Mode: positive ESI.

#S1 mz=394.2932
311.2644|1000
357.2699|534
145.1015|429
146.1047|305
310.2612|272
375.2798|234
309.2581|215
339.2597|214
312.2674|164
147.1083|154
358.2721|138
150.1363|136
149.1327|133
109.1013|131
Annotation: Small ions: 149.1327 C11H17+, 145.1015 C11H13+, 109.1013 C8H13+. tR 282 s.

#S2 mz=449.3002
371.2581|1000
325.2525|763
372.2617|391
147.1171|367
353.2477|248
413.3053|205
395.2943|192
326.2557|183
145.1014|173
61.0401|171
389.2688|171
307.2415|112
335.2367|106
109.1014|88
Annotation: Candidate ion formulas, none certain: C25H41N2O5+ 0.43. Small ions: 147.1171 C11H15+, 145.1014 C11H13+, 109.1014 C8H13+. tR 286 s.

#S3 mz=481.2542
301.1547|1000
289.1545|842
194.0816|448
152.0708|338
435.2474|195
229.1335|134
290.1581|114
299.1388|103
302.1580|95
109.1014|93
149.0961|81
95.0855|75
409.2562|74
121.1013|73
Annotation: Small ions: 152.0708 C8H10NO2+, 149.0961 C10H13O+, 121.1013 C9H13+, 109.1014 C8H13+, 95.0855 C7H11+. tR 285 s.

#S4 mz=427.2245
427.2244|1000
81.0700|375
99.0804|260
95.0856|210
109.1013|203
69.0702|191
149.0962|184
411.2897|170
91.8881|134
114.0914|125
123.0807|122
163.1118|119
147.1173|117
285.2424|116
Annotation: Ion formula probably C24H36KO4+. Confidence 0.86. tR 287 s.

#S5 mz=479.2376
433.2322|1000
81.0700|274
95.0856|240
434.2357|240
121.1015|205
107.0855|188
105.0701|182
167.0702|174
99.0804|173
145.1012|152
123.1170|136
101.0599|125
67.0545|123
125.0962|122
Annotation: Candidate ion formulas, none certain: C24H35N2O8+ 0.47. Neutral losses: CH2O2 to 433.2322. Small ions: 121.1015 C9H13+, 107.0855 C8H11+, 105.0701 C8H9+, 95.0856 C7H11+, 81.0700 C6H9+. tR 291 s.

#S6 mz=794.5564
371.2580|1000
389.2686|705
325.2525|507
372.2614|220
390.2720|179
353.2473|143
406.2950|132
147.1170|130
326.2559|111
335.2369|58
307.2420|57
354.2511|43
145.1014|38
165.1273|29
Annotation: Tentatively 3,12-Diketocholanic acid, CC(CCC(=O)O)C1CCC2C3CCC4CC(=O)CCC4(C)C3CC(=O)C12C (C24H36O4, [2M+NH4]+). Likely class: Steroids and steroid derivatives. Another ion of the same compound would help confirm this. Confidence 0.54. tR 287 s.

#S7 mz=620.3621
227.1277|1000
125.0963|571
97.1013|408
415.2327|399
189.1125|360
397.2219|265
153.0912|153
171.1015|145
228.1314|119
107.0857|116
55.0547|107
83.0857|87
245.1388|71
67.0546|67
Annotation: Ion formula probably C30H54NO12+. tR 287 s.

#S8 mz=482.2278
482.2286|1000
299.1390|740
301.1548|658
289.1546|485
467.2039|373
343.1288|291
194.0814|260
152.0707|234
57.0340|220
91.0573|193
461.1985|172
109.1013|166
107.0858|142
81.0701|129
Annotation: C26H32N3O6+; most likely C26H31N3O6 as [M+H]+. No structure assigned. A better scan would help confirm this. Confidence 0.75. tR 289 s.
